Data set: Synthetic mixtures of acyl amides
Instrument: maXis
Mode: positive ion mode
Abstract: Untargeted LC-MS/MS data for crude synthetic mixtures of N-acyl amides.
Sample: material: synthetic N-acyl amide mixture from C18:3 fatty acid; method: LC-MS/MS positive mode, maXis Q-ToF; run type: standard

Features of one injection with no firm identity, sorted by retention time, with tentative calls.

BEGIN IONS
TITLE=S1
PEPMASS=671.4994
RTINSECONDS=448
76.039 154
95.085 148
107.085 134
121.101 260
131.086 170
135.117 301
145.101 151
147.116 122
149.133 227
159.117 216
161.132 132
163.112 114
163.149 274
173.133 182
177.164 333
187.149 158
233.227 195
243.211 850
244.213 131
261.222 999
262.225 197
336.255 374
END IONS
Tentative composition C40H67N2O6+. (p = 0.57).
Peak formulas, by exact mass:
76.039 = C2H6NO2+
95.085 = C7H11+
107.085 = C8H11+
121.101 = C9H13+
131.086 = C10H11+
135.117 = C10H15+
145.101 = C11H13+
147.116 = C11H15+
149.133 = C11H17+
159.117 = C12H15+
161.132 = C12H17+
163.112 = C11H15O+
163.149 = C12H19+
173.133 = C13H17+
177.164 = C13H21+
187.149 = C14H19+
233.227 = C17H29+
243.211 = C18H27+
261.222 = C18H29O+
336.255 = C23H32N2+•

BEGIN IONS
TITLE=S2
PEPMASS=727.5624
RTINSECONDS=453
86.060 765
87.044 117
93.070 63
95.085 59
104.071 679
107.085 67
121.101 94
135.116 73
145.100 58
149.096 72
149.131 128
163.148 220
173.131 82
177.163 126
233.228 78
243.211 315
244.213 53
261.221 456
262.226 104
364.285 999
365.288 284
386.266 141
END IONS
Tentative composition C44H75N2O6+. (p = 0.81).
Peak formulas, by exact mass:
86.060 = C4H8NO+
87.044 = C4H7O2+
93.070 = C7H9+
95.085 = C7H11+
104.071 = C4H10NO2+
107.085 = C8H11+
121.101 = C9H13+
135.116 = C10H15+
145.100 = C11H13+
149.096 = C10H13O+
149.131 = C11H17+
163.148 = C12H19+
177.163 = C13H21+
243.211 = C18H27+
261.221 = C18H29O+
364.285 = C22H38NO3+

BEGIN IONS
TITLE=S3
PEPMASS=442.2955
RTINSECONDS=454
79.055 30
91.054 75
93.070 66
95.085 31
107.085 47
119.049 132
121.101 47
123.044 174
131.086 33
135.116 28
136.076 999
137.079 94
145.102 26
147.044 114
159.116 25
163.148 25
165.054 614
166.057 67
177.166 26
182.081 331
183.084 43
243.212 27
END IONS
Tentatively the lipid FA 18:3 amide of tyrosine (C27H39NO4, [M+H]+). (p = 0.69).
Peak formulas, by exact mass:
91.054 = C7H7+
93.070 = C7H9+
107.085 = C8H11+
119.049 = C8H7O+
121.101 = C9H13+
136.076 = C8H10NO+
147.044 = C9H7O2+
165.054 = C9H9O3+
182.081 = C9H12NO3+

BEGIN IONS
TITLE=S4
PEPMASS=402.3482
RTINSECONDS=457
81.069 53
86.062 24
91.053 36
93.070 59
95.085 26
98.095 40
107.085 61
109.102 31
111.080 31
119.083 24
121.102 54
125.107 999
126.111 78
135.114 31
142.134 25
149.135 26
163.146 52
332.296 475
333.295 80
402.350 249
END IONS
Low-mass fragments fit 125.107 C7H13N2+, 107.085 C8H11+, 81.069 C6H9+. Formula: undetermined. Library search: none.

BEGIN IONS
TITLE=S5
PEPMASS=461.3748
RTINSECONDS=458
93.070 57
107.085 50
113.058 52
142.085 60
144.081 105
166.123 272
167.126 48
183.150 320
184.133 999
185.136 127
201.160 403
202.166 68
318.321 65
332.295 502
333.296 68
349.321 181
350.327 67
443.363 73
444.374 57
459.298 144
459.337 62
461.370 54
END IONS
Formula candidates: C28H49N2O3+ 0.89. Top candidate: [M+H]+ of C28H48N2O3. Assuming C28H49N2O3+: fragments: 443.363 C28H47N2O2+, 349.321 C22H41N2O+, 332.295 C22H38NO+, 201.160 C10H21N2O2+, 184.133 C10H18NO2+, 166.123 C10H16NO+, 144.081 C10H10N+, 142.085 C7H12NO2+, 107.085 C8H11+, 93.070 C7H9+. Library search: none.

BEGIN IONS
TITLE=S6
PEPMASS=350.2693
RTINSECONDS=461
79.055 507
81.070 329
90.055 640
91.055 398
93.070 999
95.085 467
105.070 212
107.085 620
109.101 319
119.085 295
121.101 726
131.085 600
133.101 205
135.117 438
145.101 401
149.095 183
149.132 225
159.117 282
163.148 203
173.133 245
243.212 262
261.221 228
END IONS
Tentatively the lipid FA 18:3 amide of alanine (C21H35NO3, [M+H]+). (p = 0.69).
Peak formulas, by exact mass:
79.055 = C6H7+
81.070 = C6H9+
90.055 = C3H8NO2+
91.055 = C7H7+
93.070 = C7H9+
95.085 = C7H11+
105.070 = C8H9+
107.085 = C8H11+
109.101 = C8H13+
119.085 = C9H11+
121.101 = C9H13+
131.085 = C10H11+
133.101 = C10H13+
135.117 = C10H15+
145.101 = C11H13+
149.095 = C10H13O+
149.132 = C11H17+
159.117 = C12H15+
163.148 = C12H19+
173.133 = C13H17+
261.221 = C18H29O+ (C3H7NO2 lost)

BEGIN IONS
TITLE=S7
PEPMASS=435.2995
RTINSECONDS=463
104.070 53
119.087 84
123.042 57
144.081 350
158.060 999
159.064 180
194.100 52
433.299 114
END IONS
Low-mass fragments fit 144.081 C10H10N+, 104.070 C4H10NO2+. Formula: undetermined. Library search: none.

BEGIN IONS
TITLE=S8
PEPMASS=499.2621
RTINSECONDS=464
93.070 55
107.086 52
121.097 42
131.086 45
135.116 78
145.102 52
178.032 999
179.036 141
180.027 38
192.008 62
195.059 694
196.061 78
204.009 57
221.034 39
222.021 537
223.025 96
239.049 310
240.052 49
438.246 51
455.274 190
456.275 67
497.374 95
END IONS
Low-mass fragments fit 145.102 C11H13+, 107.086 C8H11+, 93.070 C7H9+. Formula: undetermined. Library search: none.

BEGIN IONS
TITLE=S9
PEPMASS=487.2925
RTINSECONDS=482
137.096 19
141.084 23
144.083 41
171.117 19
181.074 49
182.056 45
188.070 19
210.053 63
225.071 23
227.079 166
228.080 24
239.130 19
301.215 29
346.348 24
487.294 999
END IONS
Tentatively the lipid FA 18:3 amide of tryptophan (C29H40N2O3, [M+Na]+). (p = 0.62).
Peak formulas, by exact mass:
137.096 = C9H13O+
171.117 = C13H15+
181.074 = C10H10N2Na+
188.070 = C11H10NO2+
210.053 = C11H9NNaO2+
227.079 = C11H12N2NaO2+
239.130 = C16H17NO+•
301.215 = C20H29O2+
487.294 = precursor

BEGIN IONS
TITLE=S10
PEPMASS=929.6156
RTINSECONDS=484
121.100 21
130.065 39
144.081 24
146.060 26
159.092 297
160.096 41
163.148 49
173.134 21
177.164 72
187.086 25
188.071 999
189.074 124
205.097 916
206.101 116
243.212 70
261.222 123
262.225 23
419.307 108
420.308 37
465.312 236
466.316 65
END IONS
Tentatively the lipid FA 18:3 amide of tryptophan (C29H40N2O3, [2M+H]+). Another ion of the same compound would help confirm this. (p = 0.55).
Peak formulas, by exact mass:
159.092 = C10H11N2+
163.148 = C12H19+
177.164 = C13H21+
188.071 = C11H10NO2+
205.097 = C11H13N2O2+
261.222 = C18H29O+
465.312 = C29H41N2O3+

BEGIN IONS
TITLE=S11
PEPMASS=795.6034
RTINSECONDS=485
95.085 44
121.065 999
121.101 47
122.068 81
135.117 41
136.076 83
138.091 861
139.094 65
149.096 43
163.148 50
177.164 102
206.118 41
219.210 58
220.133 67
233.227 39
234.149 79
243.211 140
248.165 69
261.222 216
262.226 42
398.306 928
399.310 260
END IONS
Possibly a dimer of the ion at 398.306. Low-mass fragments fit 163.148 C12H19+, 138.091 C8H12NO+, 136.076 C8H10NO+, 121.065 C8H9O+. Formula: undetermined. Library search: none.

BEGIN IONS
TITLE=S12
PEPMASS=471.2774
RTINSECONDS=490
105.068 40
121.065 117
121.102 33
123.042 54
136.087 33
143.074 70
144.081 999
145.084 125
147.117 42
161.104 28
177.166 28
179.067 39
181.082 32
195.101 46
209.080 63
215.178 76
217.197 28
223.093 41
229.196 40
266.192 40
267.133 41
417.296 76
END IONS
Low-mass fragments fit 144.081 C10H10N+, 121.065 C8H9O+. Formula: undetermined. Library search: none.

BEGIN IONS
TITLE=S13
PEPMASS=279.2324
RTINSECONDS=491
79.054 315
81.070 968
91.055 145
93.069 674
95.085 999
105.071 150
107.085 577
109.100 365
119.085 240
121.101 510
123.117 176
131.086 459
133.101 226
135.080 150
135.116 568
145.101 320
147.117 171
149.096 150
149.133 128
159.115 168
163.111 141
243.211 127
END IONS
Composition C18H31O2+; not identified further. Likely class: Fatty Acyls. (p = 1.00).
Peak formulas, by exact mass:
79.054 = C6H7+
81.070 = C6H9+
93.069 = C7H9+
95.085 = C7H11+
107.085 = C8H11+
109.100 = C8H13+
119.085 = C9H11+
121.101 = C9H13+
123.117 = C9H15+
131.086 = C10H11+
133.101 = C10H13+
135.080 = C9H11O+
135.116 = C10H15+
145.101 = C11H13+
147.117 = C11H15+
149.096 = C10H13O+
149.133 = C11H17+
163.111 = C11H15O+
243.211 = C18H27+ (2 H2O lost)

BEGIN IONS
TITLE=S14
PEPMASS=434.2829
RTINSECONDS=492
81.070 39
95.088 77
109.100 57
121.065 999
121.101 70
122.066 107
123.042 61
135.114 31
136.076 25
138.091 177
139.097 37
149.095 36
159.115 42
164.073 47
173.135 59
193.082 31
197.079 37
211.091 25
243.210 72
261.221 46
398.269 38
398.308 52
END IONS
Low-mass fragments fit 138.091 C8H12NO+, 121.101 C9H13+, 121.065 C8H9O+. Formula: undetermined. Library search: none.

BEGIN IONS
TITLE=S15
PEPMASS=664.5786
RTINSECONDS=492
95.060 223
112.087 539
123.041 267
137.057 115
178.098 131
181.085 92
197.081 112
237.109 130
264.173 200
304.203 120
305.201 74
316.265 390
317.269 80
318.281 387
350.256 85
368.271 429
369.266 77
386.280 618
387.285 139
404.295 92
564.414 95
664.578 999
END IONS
Low-mass fragments fit 112.087 C5H10N3+, 95.060 C5H7N2+. Formula: undetermined. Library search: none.

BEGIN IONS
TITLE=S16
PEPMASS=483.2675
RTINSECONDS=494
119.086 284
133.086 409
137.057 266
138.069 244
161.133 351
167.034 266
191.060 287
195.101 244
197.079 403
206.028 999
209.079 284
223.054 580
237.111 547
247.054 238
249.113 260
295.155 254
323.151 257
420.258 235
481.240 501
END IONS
Low-mass fragments fit 133.086 C6H13O3+, 119.086 C9H11+. Commonly read as 133.086 (polyethylene glycol unit), though other structures fit. Formula: undetermined. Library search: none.

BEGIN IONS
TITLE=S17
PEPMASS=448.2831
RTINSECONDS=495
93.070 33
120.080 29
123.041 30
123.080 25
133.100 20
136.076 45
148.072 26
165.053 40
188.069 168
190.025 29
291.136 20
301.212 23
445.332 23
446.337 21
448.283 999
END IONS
Tentative composition C27H39NNaO3+. (p = 0.68).
Peak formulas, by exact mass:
93.070 = C7H9+
120.080 = C8H10N+
123.080 = C8H11O+
133.100 = C10H13+
136.076 = C8H10NO+
148.072 = C7H11NNaO+
165.053 = C7H10NaO3+
188.069 = C9H11NNaO2+
448.283 = precursor

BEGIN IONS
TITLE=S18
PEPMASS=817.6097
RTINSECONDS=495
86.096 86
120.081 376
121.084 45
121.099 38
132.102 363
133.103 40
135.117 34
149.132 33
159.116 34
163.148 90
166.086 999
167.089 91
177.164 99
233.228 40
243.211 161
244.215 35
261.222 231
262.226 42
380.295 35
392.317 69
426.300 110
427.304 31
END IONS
Low-mass fragments fit 166.086 C9H12NO2+, 163.148 C12H19+, 132.102 C6H14NO2+, 120.081 C8H10N+, 86.096 C5H12N+. Commonly read as 120.081 (phenylalanine immonium), though other structures fit. Formula: undetermined. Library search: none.

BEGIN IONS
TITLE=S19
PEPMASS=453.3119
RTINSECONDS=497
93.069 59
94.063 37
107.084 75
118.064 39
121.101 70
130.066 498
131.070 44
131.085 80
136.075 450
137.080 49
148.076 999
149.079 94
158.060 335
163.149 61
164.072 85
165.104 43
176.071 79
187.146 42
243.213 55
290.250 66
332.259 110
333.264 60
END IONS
Tentative composition C28H41N2O3+. (p = 0.81).
Peak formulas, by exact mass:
121.101 = C9H13+
130.066 = C9H8N+
131.085 = C10H11+
136.075 = C8H10NO+
148.076 = C9H10NO+
158.060 = C10H8NO+
163.149 = C12H19+
176.071 = C10H10NO2+
332.259 = C21H34NO2+

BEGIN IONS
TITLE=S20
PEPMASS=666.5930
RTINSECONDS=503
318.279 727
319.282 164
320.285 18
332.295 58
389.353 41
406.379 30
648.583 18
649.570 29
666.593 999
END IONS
Formula candidates: C43H76N3O2+ 0.82. Assuming C43H76N3O2+: fragments: 406.379 C25H48N3O+, 389.353 C25H45N2O+, 332.295 C22H38NO+, 318.279 C21H36NO+. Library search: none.

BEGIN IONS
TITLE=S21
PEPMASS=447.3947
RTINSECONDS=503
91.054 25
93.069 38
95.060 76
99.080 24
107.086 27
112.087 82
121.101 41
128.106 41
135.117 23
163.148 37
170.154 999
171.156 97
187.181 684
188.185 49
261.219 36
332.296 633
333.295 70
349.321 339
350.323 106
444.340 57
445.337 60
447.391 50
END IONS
Tentative composition C28H51N2O2+. (p = 0.83).
Structure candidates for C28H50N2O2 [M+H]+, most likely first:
CCC=CCC=CCC=CCCCCCCCC(=O)NCCNC(=O)C(CCC)CCC (20%)
something else (80%)
Peak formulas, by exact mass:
95.060 = C5H7N2+
121.101 = C9H13+
170.154 = C10H20NO+
187.181 = C10H23N2O+
332.296 = C22H38NO+
349.321 = C22H41N2O+ (C6H10O lost)
447.391 = precursor

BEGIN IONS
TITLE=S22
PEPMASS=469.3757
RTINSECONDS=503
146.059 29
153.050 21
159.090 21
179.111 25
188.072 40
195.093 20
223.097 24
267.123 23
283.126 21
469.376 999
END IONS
Tentative composition C28H50N2NaO2+. Another ion of the same compound would help confirm this.
